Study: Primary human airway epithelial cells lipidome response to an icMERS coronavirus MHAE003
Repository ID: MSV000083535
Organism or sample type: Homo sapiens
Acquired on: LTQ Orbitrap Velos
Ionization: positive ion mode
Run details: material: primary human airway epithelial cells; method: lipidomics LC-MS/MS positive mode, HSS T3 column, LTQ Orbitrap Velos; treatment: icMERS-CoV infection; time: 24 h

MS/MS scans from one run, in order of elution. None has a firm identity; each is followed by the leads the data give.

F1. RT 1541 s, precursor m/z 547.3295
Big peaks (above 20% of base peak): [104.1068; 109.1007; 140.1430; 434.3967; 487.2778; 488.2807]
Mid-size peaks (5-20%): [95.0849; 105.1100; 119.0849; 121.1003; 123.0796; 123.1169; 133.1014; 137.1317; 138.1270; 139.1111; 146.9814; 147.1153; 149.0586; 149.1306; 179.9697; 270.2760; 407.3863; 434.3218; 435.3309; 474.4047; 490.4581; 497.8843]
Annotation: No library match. No confident formula. By mass alone: 140.1430 C9H18N+, 138.1270 C9H16N+, 137.1317 C10H17+, 133.1014 C10H13+, 123.1169 C9H15+, 121.1003 C9H13+, 119.0849 C9H11+, 109.1007 C8H13+, 104.1068 C5H14NO+, 95.0849 C7H11+.

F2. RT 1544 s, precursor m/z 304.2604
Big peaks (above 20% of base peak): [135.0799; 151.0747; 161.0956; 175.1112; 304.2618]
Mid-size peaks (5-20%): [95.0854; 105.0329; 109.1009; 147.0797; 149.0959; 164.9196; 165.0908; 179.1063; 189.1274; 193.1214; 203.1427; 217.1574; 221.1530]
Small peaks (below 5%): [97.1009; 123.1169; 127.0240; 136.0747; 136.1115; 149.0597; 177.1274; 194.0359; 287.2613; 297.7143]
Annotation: Tentative composition C18H35NNaO+. Another ion of the same compound would help confirm this.

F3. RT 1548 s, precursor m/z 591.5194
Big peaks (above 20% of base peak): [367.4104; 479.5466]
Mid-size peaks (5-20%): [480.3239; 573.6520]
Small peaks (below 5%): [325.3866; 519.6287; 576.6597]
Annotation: Reads as inorganic or metal-containing ion.

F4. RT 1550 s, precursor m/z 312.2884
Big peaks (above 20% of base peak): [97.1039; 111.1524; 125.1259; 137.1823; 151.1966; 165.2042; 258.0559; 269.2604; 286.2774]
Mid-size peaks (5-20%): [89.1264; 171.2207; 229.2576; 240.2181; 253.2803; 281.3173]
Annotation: Tentative composition C19H38NO2+. Much of the strong signal is not assigned to this ion.

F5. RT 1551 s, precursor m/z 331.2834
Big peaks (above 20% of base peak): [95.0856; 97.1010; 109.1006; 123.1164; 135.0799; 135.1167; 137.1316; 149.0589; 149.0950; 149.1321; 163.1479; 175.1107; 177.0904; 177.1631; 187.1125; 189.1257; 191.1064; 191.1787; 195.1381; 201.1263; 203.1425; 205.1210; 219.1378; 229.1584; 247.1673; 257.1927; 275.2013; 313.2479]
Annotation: C19H39O4+; most likely C19H38O4 as [M+H]+. No structure assigned.

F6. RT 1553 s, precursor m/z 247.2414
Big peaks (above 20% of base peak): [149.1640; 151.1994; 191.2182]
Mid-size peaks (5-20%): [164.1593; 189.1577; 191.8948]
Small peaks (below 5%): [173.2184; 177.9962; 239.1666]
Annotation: Composition C18H31+; not identified further. This scan alone may not settle the call. Much of the strong signal is not assigned to this ion.

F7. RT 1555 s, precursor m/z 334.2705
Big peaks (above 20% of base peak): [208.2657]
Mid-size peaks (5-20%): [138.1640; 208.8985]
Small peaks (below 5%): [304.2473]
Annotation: Composition C19H37NNaO2+; not identified further. Another ion of the same compound would help confirm this. Much of the strong signal is not assigned to this ion.

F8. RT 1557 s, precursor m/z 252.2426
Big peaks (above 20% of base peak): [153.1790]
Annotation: Composition C15H30N3+; not identified further. This scan alone may not settle the call. Much of the strong signal is not assigned to this ion.
